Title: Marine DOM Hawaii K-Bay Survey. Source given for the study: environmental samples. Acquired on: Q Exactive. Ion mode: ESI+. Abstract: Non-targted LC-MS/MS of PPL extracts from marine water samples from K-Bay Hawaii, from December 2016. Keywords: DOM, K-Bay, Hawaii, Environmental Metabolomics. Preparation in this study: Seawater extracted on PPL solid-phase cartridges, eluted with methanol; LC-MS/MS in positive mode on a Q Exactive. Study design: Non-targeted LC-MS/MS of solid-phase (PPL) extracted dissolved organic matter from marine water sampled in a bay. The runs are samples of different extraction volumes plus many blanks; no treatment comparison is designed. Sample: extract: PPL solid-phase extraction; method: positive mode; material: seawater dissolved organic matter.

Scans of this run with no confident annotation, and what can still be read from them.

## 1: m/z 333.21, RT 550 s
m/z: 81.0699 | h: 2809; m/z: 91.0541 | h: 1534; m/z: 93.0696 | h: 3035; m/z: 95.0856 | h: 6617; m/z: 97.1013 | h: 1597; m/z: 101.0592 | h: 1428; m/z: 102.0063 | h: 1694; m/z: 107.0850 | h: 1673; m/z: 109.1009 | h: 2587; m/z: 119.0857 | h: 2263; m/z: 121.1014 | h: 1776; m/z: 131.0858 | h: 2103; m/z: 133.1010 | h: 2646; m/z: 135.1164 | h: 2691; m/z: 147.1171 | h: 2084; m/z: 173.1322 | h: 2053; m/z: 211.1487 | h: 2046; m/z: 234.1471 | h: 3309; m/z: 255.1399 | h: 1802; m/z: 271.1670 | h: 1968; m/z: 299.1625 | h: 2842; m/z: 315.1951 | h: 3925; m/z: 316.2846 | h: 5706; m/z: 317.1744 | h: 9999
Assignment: Low-mass fragments fit 173.1322 C13H17+, 147.1171 C11H15+, 135.1164 C10H15+, 133.1010 C10H13+, 131.0858 C10H11+, 121.1014 C9H13+, 119.0857 C9H11+, 109.1009 C8H13+, 107.0850 C8H11+, 97.1013 C7H13+, 95.0856 C7H11+, 93.0696 C7H9+, 91.0541 C7H7+, 81.0699 C6H9+. Commonly read as 91.0541 (benzyl or tropylium), though other structures fit.

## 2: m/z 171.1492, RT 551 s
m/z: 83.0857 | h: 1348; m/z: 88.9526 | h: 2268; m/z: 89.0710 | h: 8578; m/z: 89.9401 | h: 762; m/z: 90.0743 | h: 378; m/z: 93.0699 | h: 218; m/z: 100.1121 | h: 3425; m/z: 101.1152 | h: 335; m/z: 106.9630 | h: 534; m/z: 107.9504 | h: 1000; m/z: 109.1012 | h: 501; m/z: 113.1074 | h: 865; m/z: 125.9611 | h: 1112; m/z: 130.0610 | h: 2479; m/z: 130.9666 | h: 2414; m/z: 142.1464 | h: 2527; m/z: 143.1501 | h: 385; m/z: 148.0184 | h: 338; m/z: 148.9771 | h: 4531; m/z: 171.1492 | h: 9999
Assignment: Low-mass fragments fit 113.1074 C6H13N2+, 109.1012 C8H13+, 100.1121 C6H14N+, 89.0710 C3H9N2O+, 83.0857 C6H11+.

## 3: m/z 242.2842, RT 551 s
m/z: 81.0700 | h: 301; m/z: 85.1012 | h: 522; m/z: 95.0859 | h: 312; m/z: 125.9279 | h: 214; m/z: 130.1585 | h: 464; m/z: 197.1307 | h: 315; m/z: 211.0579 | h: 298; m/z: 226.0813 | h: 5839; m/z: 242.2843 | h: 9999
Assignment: Low-mass fragments fit 130.1585 C8H20N+, 85.1012 C6H13+.

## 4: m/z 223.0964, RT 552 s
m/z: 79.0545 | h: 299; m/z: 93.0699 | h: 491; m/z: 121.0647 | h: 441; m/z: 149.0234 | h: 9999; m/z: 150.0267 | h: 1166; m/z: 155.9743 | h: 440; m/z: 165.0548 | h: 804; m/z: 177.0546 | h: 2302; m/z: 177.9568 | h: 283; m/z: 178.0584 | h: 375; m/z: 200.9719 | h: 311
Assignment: Unassigned.

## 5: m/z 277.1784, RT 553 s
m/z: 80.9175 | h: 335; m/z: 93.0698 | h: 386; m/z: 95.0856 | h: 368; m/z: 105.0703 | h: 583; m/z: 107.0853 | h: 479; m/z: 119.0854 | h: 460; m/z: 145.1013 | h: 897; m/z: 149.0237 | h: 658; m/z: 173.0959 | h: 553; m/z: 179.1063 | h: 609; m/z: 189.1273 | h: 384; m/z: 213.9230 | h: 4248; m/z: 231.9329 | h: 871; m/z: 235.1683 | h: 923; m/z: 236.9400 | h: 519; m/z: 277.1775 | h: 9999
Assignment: Low-mass fragments fit 145.1013 C11H13+, 119.0854 C9H11+, 107.0853 C8H11+, 105.0703 C8H9+, 95.0856 C7H11+, 93.0698 C7H9+.

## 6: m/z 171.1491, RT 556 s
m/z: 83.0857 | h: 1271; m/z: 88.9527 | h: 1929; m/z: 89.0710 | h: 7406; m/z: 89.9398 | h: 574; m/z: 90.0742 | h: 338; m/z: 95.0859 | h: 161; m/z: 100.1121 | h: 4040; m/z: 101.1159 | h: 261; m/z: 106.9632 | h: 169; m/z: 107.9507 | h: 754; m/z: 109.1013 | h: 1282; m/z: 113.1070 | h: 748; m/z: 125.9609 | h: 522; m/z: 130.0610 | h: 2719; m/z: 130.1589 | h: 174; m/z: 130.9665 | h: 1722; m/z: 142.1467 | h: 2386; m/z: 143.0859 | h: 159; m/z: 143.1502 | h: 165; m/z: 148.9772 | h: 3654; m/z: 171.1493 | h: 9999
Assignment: Low-mass fragments fit 113.1070 C6H13N2+, 109.1013 C8H13+, 100.1121 C6H14N+, 89.0710 C3H9N2O+, 83.0857 C6H11+.

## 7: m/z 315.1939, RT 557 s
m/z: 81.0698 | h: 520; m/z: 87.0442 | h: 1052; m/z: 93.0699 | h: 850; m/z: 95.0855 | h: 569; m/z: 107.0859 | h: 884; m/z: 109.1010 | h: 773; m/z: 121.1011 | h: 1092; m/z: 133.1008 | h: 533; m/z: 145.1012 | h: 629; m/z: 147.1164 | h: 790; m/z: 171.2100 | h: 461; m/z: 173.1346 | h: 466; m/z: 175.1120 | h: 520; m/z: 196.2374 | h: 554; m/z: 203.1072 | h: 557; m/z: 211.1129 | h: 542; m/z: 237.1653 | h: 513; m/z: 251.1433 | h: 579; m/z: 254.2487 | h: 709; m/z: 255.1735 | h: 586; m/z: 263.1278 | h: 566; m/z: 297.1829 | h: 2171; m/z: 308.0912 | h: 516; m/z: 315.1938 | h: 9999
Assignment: Low-mass fragments fit 171.2100 C12H27+, 147.1164 C11H15+, 145.1012 C11H13+, 133.1008 C10H13+, 121.1011 C9H13+, 109.1010 C8H13+, 107.0859 C8H11+, 95.0855 C7H11+, 93.0699 C7H9+, 87.0442 C4H7O2+, 81.0698 C6H9+.

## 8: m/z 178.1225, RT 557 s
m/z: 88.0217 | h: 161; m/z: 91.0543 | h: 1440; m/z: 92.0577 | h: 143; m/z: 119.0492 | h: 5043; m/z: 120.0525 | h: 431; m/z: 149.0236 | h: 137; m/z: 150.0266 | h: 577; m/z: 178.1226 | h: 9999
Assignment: Low-mass fragments fit 91.0543 C7H7+. Commonly read as 91.0543 (benzyl or tropylium), though other structures fit.
